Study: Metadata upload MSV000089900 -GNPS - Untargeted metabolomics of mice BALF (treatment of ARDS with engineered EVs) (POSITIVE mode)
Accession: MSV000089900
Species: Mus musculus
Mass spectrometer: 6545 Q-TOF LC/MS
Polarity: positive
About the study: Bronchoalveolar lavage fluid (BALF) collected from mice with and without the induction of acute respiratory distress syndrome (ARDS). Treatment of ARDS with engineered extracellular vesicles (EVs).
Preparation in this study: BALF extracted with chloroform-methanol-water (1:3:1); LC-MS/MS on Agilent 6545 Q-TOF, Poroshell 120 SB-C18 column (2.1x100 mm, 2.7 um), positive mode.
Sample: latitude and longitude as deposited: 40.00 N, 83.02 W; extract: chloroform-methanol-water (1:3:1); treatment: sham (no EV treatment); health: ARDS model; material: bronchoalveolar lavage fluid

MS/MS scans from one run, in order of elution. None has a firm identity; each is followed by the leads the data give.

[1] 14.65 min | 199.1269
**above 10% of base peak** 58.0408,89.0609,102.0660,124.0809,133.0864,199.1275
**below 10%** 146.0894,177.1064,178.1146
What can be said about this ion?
Not annotated.

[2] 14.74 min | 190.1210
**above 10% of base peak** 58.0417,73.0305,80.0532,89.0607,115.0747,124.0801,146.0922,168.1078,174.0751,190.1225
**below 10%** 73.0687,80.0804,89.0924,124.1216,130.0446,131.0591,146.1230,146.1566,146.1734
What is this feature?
No confident match or formula.

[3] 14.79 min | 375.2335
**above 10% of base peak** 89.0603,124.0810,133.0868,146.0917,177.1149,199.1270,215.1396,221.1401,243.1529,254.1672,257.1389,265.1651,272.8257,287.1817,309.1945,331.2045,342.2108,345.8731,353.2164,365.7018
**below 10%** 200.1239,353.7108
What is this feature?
Unassigned.

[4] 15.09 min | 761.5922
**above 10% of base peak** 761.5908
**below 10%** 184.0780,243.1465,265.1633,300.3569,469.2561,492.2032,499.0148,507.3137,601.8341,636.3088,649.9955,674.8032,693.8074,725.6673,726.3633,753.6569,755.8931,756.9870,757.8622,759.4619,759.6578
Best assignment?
Tentative composition C42H83NO8P+. The selected precursor is its M+1 isotope peak.

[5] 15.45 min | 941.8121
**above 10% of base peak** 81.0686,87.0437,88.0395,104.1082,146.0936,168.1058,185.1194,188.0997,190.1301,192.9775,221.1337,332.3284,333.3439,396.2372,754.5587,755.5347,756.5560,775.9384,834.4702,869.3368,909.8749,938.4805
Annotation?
Unknown.

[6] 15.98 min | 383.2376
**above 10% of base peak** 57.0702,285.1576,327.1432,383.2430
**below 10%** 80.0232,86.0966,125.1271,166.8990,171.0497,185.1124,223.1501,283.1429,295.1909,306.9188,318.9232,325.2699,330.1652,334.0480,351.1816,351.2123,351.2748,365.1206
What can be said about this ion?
Unassigned.

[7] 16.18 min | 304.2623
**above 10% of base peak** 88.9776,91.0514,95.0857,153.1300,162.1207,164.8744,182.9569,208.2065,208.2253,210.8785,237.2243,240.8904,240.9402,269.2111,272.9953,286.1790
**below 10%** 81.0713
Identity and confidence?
Ion formula C18H35NNaO+; adduct and structure open. Another ion of the same compound would help confirm this.

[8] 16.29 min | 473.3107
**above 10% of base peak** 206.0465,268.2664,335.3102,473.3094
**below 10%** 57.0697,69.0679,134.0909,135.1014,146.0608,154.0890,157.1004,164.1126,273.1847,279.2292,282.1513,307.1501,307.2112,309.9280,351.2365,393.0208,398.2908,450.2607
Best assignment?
No confident match or formula.

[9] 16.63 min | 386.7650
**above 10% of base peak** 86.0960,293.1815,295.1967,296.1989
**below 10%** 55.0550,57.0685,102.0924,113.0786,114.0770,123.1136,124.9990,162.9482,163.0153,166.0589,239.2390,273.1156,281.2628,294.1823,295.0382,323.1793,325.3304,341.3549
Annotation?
Not annotated.

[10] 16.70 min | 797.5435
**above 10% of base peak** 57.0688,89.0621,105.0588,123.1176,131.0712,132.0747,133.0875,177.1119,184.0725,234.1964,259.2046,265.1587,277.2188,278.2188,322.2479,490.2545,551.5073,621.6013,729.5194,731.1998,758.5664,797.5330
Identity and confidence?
Unknown.

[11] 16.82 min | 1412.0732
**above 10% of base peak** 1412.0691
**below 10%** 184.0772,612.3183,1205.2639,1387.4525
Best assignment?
Tentative composition C76H153N2O16P2+. Another ion of the same compound would help confirm this.

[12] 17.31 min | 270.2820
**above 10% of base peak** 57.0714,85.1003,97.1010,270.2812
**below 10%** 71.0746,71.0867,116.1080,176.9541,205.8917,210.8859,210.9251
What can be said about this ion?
Tentative composition C17H36NO+. This scan alone may not settle the call.

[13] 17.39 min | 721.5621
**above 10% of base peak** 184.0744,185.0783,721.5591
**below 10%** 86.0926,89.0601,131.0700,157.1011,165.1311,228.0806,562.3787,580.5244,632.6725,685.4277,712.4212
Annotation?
Candidate ion formulas, none certain: C38H77N2O10+ 0.28.

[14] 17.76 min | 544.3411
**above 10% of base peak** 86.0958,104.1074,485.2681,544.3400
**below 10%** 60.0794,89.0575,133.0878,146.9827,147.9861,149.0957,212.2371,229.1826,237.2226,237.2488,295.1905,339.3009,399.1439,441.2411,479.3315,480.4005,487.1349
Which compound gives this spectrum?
Ion formula C26H52NNaO7P+; adduct and structure open. Class: Glycerophospholipids. (p = 1.00).
Peak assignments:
  m/z 544.3400 precursor
  m/z 237.2226 C16H29O+
  m/z 146.9827 C2H5NaO4P+
  m/z 104.1074 C5H14NO+
  m/z 86.0958 C5H12N+

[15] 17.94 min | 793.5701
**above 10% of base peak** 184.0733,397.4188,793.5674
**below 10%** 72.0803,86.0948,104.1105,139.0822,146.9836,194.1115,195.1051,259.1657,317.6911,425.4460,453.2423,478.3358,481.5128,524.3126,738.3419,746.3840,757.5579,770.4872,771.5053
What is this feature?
No confident match or formula.

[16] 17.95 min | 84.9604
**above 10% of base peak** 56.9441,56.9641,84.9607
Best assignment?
Likely inorganic or metal-containing ion. This scan alone may not settle the call. (p = 0.78)

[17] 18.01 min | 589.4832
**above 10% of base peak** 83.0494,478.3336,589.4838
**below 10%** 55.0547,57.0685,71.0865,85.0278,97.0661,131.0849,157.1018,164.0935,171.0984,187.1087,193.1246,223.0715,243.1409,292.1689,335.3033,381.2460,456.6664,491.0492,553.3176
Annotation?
Not annotated.

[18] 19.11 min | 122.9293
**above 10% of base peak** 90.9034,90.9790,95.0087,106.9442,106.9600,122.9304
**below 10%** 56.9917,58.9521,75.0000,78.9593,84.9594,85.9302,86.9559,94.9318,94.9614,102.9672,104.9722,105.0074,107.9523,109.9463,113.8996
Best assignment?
Likely inorganic or metal-containing ion. (p = 0.65)

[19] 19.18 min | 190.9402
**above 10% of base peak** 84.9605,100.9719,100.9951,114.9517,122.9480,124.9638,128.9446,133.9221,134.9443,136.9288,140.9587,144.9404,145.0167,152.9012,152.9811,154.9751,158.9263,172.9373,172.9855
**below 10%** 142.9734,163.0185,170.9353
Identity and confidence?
Likely inorganic or metal-containing ion. (p = 0.65)

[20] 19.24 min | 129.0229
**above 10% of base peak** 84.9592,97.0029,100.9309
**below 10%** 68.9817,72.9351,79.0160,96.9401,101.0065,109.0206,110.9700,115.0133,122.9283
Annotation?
Likely inorganic or metal-containing ion. (p = 0.80)

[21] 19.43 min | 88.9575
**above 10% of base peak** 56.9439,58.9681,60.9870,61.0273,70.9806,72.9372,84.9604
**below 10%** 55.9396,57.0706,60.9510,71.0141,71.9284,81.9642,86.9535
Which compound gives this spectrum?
Likely inorganic or metal-containing ion. (p = 0.80)

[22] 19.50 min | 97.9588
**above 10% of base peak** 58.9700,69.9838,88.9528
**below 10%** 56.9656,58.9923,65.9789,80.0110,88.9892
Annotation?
Likely inorganic or metal-containing ion. (p = 0.80)
